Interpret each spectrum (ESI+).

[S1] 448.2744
    73.0286 / 419 = C3H5O2+
    87.0440 / 9999 = C4H7O2+
    89.0596 / 2320 = C4H9O2+
    95.0490 / 413 = C6H7O+
    113.0595 / 1349 = C6H9O2+
    131.0701 / 1389 = C6H11O3+
    133.0858 / 1055
    175.0963 / 406 = C8H15O4+
    219.1226 / 404 = C10H19O5+
-> Ion formula probably C18H42NO11+. tR 147 s.

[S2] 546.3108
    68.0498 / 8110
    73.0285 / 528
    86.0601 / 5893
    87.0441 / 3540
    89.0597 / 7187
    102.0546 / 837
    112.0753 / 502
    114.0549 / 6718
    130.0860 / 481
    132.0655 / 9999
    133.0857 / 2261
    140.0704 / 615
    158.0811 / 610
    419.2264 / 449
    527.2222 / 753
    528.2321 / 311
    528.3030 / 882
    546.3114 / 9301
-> Tentative formulas, best first: C23H48NO13+ (95% of fragment height). If right, neutral C23H47NO13, [M+H]+. If C23H48NO13+: main product ions: 528.3030 C23H46NO12+, 419.2264 C20H35O9+, 158.0811 C7H12NO3+, 140.0704 C7H10NO2+, 132.0655 C5H10NO3+, 130.0860 C6H12NO2+, 114.0549 C5H8NO2+, 112.0753 C6H10NO+, 102.0546 C4H8NO2+, 89.0597 C4H9O2+, 87.0441 C4H7O2+, 86.0601 C4H8NO+, 73.0285 C3H5O2+, 68.0498 C4H6N+. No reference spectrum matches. tR 147 s.

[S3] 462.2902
    57.0339 / 637 = C3H5O+
    59.0495 / 305
    75.0442 / 425 = C3H7O2+
    87.0440 / 3183 = C4H7O2+
    89.0597 / 9999 = C4H9O2+
    101.0596 / 1262 = C5H9O2+
    103.0389 / 1128 = C4H7O3+
    107.0702 / 330
    119.0702 / 526 = C5H11O3+
    131.0702 / 543 = C6H11O3+
    133.0858 / 6406
    145.0859 / 331
    163.0964 / 502 = C7H15O4+
    177.1120 / 1622 = C8H17O4+
    445.2645 / 818 = C19H41O11+ (loss of NH3)
    447.3470 / 361
-> Tentatively OCCOCCOCCOCCOCCOCCOCCOCCOCCOCO or a related isomer (C19H40O11, [M+NH4]+). tR 148 s.
Structure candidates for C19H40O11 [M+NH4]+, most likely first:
OCCOCCOCCOCCOCCOCCOCCOCCOCC(O)CO (in silico): 8%
OCCOCCOCCOCCOCCOCCOCCOCCOCCOCO: 3%
other: 89%

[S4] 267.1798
    73.0286 / 636 = C3H5O2+
    73.0650 / 8124 = C4H9O+
    84.9597 / 434
    86.0962 / 319
    89.0597 / 9999 = C4H9O2+
    107.0853 / 317
    117.0909 / 6825 = C6H13O2+
    133.0859 / 3513
    161.1172 / 576 = C8H17O3+
    177.1118 / 419 = C8H17O4+ (loss of C4H10O2)
    209.1149 / 486
    226.0750 / 329
    234.9523 / 720
    244.0851 / 1621
    244.9358 / 2829
    262.0961 / 320
    262.9456 / 651
    267.1786 / 497 = C12H27O6+ (precursor)
-> [M+H]+ of C12H26O6; best candidate, uncertain: 3,6,9,12,15-Pentaoxaheptadecan-1-ol, CCOCCOCCOCCOCCOCCO. tR 149 s.
Structure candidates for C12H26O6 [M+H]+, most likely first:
3,6,9,12,15-Pentaoxaheptadecan-1-ol, CCOCCOCCOCCOCCOCCO: 64%
other: 36%

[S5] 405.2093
    87.0429 / 1382
    89.0585 / 545
    123.0916 / 647
    131.0701 / 322
    347.1676 / 9975 = C14H28NaO8+ (loss of C3H6O)
    348.1711 / 712
    405.2102 / 9999 = C17H34NaO9+ (precursor)
-> C17H34NaO9+; most likely C17H34O9 as [M+Na]+. No structure assigned. Another ion of the same compound would help confirm this. tR 150 s.

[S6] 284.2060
    57.0703 / 599 = C4H9+
    69.0702 / 575 = C5H9+
    71.0858 / 425 = C5H11+
    73.0650 / 1708 = C4H9O+
    81.0700 / 501 = C6H9+
    83.0856 / 533 = C6H11+
    89.0597 / 9999 = C4H9O2+
    90.0630 / 673
    95.0854 / 396
    97.1012 / 388
    117.0910 / 1786 = C6H13O2+
    133.0859 / 4594
    134.0894 / 473
    161.1169 / 397
    177.1120 / 804
    200.0437 / 401
    239.1487 / 1176 = C10H23O6+ (loss of C2H7N)
    267.1799 / 1138 = C12H27O6+ (loss of NH3)
-> [M+NH4]+ of C12H26O6; best candidate, uncertain: 3,6,9,12,15-Pentaoxaheptadecan-1-ol, CCOCCOCCOCCOCCOCCO. Class: Organooxygen compounds. tR 150 s.
Structure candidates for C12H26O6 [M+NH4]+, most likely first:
3,6,9,12,15-Pentaoxaheptadecan-1-ol, CCOCCOCCOCCOCCOCCO: 59%
other: 41%

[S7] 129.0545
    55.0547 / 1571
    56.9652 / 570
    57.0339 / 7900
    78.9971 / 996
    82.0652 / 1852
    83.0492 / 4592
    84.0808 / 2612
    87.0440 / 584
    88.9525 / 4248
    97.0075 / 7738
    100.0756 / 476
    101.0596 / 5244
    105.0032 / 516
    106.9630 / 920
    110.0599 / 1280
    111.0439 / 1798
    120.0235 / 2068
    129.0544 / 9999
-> Mass differences fit H2O to 111.0439, CO to 101.0596, CH2O2 to 83.0492, C2H2O3 to 55.0547. Small ions: 111.0439 C6H7O2+, 101.0596 C5H9O2+, 87.0440 C4H7O2+, 83.0492 C5H7O+, 57.0339 C3H5O+, 55.0547 C4H7+. No confident formula. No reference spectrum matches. tR 150 s.

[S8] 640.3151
    87.0440 / 641 = C4H7O2+
    89.0596 / 9999 = C4H9O2+
    90.0629 / 1604
    133.0858 / 5493
    134.0892 / 1460
    135.0903 / 313
    177.1116 / 1265 = C8H17O4+
    178.1152 / 435
    437.2354 / 2442 = C18H38NaO10+
    447.3480 / 310
    460.2838 / 748
    640.3149 / 6108 = C26H51NNaO15+ (precursor)
-> C26H51NNaO15+; most likely C26H51NO15 as [M+Na]+. No structure assigned. Another ion of the same compound would help confirm this. tR 150 s.

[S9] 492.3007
    59.0494 / 418 = C3H7O+
    73.0286 / 422 = C3H5O2+
    73.0650 / 363
    87.0440 / 9999 = C4H7O2+
    89.0597 / 8554 = C4H9O2+
    103.0388 / 328
    113.0597 / 777 = C6H9O2+
    131.0702 / 2068 = C6H11O3+
    133.0858 / 5278
    175.0963 / 1575 = C8H15O4+
    177.1120 / 1272 = C8H17O4+
    195.1226 / 500 = C8H19O5+
    219.1230 / 475 = C10H19O5+
    239.1485 / 657 = C10H23O6+
    283.1749 / 581 = C12H27O7+
    327.2015 / 615 = C14H31O8+
    371.2271 / 687 = C16H35O9+
    447.3435 / 402
-> Ion formula probably C20H46NO12+. tR 151 s.

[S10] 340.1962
    59.0495 / 471 = C3H7O+
    87.0440 / 3095 = C4H7O2+
    89.0596 / 4274 = C4H9O2+
    103.0389 / 9999 = C4H7O3+
    103.0751 / 490 = C5H11O2+
    121.0858 / 475 = C5H13O3+
    131.0701 / 1284 = C6H11O3+
    133.0858 / 3720
    147.0650 / 1426 = C6H11O4+
    175.0964 / 577 = C8H15O4+
    177.1122 / 400 = C8H17O4+
    191.0912 / 604 = C8H15O5+
    207.1227 / 588 = C9H19O5+
    235.1174 / 731 = C10H19O6+
    295.1742 / 300
    323.1696 / 663 = C14H27O8+ (loss of NH3)
    340.1966 / 1647 = C14H30NO8+ (precursor)
-> [M+NH4]+ of C14H26O8; best candidate, uncertain: 1,4,7,10,13,16,19-heptaoxacyclohenicosan-2-one, O=C1COCCOCCOCCOCCOCCOCCO1. tR 152 s.
Structure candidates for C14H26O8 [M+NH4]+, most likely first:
1,4,7,10,13,16,19-heptaoxacyclohenicosan-2-one, O=C1COCCOCCOCCOCCOCCOCCO1: 64%
other: 36%

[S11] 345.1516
    86.0963 / 80
    87.0440 / 242 = C4H7O2+
    89.0597 / 1638 = C4H9O2+
    90.0629 / 123
    133.0858 / 1019
    134.0893 / 93
    177.1117 / 195 = C8H17O4+
    232.9280 / 362
    250.9391 / 159
    287.1462 / 251 = C12H24NaO6+ (loss of C2H2O2)
    301.1252 / 182 = C12H22NaO7+ (loss of C2H4O)
    327.2019 / 253
    345.1520 / 9999 = C14H26NaO8+ (precursor)
-> C14H26NaO8+; most likely C14H26O8 as [M+Na]+. No structure assigned. Another ion of the same compound would help confirm this. tR 153 s.

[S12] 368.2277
    59.0495 / 592 = C3H7O+
    67.0545 / 662 = C5H7+
    70.0652 / 744 = C4H8N+
    73.0287 / 765 = C3H5O2+
    79.0542 / 668 = C6H7+
    81.0701 / 2005 = C6H9+
    87.0440 / 3164 = C4H7O2+
    89.0598 / 4130
    95.0855 / 758 = C7H11+
    103.0387 / 4497 = C4H7O3+
    109.1013 / 640 = C8H13+
    131.0704 / 789 = C6H11O3+
    133.0857 / 2207
    147.1170 / 1744 = C11H15+
    227.1040 / 5502
    246.0773 / 1117
    345.0401 / 2090
    368.2279 / 9999 = C17H30N5O4+ (precursor)
-> Ion formula probably C17H30N5O4+. A better scan would help confirm this. tR 153 s.
Structure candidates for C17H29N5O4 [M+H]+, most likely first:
CCC(C)C(NC(=O)C(N)Cc1cnc[nH]1)C(=O)NC(C(=O)O)C(C)C: 7%
CC(C)CC(N)C(=O)NC(Cc1cnc[nH]1)C(=O)NC(C(=O)O)C(C)C: 5%
other: 88%

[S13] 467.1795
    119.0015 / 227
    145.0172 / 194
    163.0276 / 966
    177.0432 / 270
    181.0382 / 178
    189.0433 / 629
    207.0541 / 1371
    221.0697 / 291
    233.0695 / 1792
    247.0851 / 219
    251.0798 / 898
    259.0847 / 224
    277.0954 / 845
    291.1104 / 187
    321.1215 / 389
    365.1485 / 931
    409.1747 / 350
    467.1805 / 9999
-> Mass differences fit C6H10O4 to 321.1215. Tentative formulas, best first: C21H33NaO8P+ (97% of fragment height). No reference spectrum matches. tR 155 s.

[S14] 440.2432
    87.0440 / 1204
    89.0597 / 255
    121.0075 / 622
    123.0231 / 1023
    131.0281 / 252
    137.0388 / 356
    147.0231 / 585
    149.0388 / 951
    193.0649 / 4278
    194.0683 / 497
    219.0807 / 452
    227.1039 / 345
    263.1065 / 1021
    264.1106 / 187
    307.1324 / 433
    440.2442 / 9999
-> Small ions: 89.0597 C4H9O2+, 87.0440 C4H7O2+. No confident formula. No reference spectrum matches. tR 155 s.

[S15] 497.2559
    479.2459 / 5361 = C20H40NaO11+ (loss of H2O)
    480.2475 / 536
    497.2560 / 9999 = C20H42NaO12+ (precursor)
-> Tentatively OCCOCCOCCOCCOCCOOCCOCCOCCOCCOCCO or a related isomer (C20H42O12, [M+Na]+). Another ion of the same compound would help confirm this. tR 157 s.

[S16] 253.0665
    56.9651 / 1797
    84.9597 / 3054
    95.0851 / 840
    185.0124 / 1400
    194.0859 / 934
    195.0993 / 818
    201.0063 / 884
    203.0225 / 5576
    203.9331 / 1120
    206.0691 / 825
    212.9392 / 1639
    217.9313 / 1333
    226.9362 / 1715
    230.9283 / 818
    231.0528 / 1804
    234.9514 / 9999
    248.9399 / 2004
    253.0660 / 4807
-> Small ions: 95.0851 C7H11+. No confident formula. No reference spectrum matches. tR 158 s.

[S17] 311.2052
    55.0547 / 521 = C4H7+
    73.0285 / 859 = C3H5O2+
    73.0650 / 464 = C4H9O+
    81.0698 / 374
    84.9598 / 311
    85.0284 / 563 = C4H5O2+
    87.0440 / 749 = C4H7O2+
    89.0596 / 9999 = C4H9O2+
    107.0701 / 392
    109.1011 / 413 = C8H13+
    131.0701 / 356
    133.0858 / 6098
    135.1167 / 356
    177.1122 / 682 = C8H17O4+
    239.1484 / 901 = C10H23O6+ (loss of C4H8O)
    260.9331 / 462
    287.9331 / 845
    288.9276 / 2184
-> Ion formula probably C14H31O7+. Another ion of the same compound would help confirm this. tR 159 s.

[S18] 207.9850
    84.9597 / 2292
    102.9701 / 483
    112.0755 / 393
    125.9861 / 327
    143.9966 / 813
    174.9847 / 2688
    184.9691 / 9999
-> Likely inorganic or metal-containing ion. tR 159 s.

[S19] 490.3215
    59.0495 / 542 = C3H7O+
    85.0284 / 458 = C4H5O2+
    87.0440 / 5331 = C4H7O2+
    89.0596 / 9999 = C4H9O2+
    102.0548 / 939
    103.0388 / 1904 = C4H7O3+
    103.0752 / 456 = C5H11O2+
    107.0702 / 337
    129.0545 / 1648 = C6H9O3+
    131.0702 / 1953 = C6H11O3+
    133.0858 / 5859
    147.0651 / 418 = C6H11O4+
    173.0805 / 396
    175.0963 / 1016 = C8H15O4+
    177.1120 / 1554 = C8H17O4+
    283.1735 / 308
    327.2007 / 747 = C14H31O8+
    447.3459 / 456
-> [M+NH4]+ of C21H44O11; best candidate, uncertain: COCCOCCOCCOCCOCCOCCOCCOCCOCCOCCO. Class: Organooxygen compounds. tR 159 s.
Structure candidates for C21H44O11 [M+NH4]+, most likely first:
COCCOCCOCCOCCOCCOCCOCCOCCOCCOCCO: 52%
other: 48%

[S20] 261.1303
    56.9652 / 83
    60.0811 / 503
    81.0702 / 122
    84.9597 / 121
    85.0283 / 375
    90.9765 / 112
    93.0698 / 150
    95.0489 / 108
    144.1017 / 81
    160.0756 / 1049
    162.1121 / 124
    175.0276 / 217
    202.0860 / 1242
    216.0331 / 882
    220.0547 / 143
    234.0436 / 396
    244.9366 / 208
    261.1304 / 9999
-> Composition C10H22NaO6+; not identified further. Another ion of the same compound would help confirm this. tR 159 s.

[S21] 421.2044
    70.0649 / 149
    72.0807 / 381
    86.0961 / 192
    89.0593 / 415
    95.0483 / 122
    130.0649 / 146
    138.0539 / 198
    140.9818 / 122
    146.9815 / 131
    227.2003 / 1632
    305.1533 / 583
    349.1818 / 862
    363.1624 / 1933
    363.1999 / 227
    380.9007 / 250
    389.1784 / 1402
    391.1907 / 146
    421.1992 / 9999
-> Mass differences fit CH4O to 389.1784. Small ions: 130.0649 C9H8N+, 89.0593 C4H9O2+, 86.0961 C5H12N+, 72.0807 C4H10N+, 70.0649 C4H8N+. No confident formula. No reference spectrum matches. tR 160 s.

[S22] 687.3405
    89.0597 / 281 = C4H9O2+
    133.0859 / 106
    525.2872 / 3049 = C22H46NaO12+
    526.2905 / 295
    687.3410 / 9999 = C28H56NaO17+ (precursor)
-> C28H56NaO17+; most likely C28H56O17 as [M+Na]+. No structure assigned. tR 160 s.
Structure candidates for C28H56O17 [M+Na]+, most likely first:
OCCOCCOCCOCCOCCOCCOCCOCCOCCOCCOCCOC1OC(CO)C(O)C(O)C1O (in silico): 18%
other: 82%

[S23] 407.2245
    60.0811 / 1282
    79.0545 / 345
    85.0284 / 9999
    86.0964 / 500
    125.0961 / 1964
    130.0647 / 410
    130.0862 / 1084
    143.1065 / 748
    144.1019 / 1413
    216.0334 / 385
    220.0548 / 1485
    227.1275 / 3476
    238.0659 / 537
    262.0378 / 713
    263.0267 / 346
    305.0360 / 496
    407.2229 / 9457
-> Small ions: 144.1019 C7H14NO2+, 143.1065 C8H15O2+, 130.0862 C6H12NO2+, 125.0961 C8H13O+, 85.0284 C4H5O2+, 60.0811 C3H10N+. No confident formula. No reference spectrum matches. tR 161 s.

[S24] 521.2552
    71.0494 / 345
    87.0440 / 858 = C4H7O2+
    89.0597 / 9999 = C4H9O2+
    90.0629 / 651
    131.0701 / 362
    133.0858 / 5961
    134.0892 / 638
    177.1120 / 1444 = C8H17O4+
    447.3472 / 373
    459.2803 / 373
    521.2565 / 2949 = C22H42NaO12+ (precursor)
-> C22H42NaO12+; most likely C22H42O12 as [M+Na]+. No structure assigned. Another ion of the same compound would help confirm this. tR 161 s.

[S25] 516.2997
    58.0656 / 633
    69.0337 / 1315 = C4H5O+
    83.0491 / 1294 = C5H7O+
    87.0441 / 4489 = C4H7O2+
    89.0596 / 9999 = C4H9O2+
    99.0440 / 3322 = C5H7O2+
    111.0439 / 2519 = C6H7O2+
    125.0592 / 900 = C7H9O2+
    129.0545 / 739 = C6H9O3+
    131.0702 / 650 = C6H11O3+
    133.0858 / 6074
    155.0704 / 1888 = C8H11O3+
    173.0810 / 980 = C8H13O4+
    177.1124 / 972 = C8H17O4+
    249.1172 / 1007
    305.1593 / 683
    447.3479 / 836
    499.2742 / 1222 = C22H43O12+ (loss of NH3)
-> Ion formula probably C22H46NO12+. tR 161 s.
Structure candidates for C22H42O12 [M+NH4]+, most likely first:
OCCOCCOCCOCCOC1COC2C(OCCOCCOCCOCCO)COC12: 28%
O=C(CCCCC(=O)OCCOCCOCCOCCO)OCCOCCOCCOCCO: 6%
OCCOCCOCCOCCOCCOC1COC2C(OCCOCCOCCO)COC12 (in silico): 3%
other: 63%

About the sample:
Species: Homo sapiens
Mass spectrometer: Q Exactive
Study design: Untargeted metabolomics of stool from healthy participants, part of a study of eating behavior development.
Sample metadata: method: C18 RP-UHPLC, Q Exactive, positive mode; clinical group: healthy; extract: ethanol-water (9:1); material: stool
Study: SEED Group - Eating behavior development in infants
Tags: Metabolomics
Accession: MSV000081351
